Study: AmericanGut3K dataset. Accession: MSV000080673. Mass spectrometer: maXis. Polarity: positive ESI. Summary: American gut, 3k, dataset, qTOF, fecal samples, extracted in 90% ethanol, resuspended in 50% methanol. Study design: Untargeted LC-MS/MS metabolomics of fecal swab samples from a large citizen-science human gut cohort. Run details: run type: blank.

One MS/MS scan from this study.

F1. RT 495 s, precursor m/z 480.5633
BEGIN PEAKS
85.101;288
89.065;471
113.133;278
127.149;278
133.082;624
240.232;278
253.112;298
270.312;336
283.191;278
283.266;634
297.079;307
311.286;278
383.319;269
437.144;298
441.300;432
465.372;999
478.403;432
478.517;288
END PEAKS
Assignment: By mass alone: 113.133 C8H17+, 85.101 C6H13+. Formula: undetermined. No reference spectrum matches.
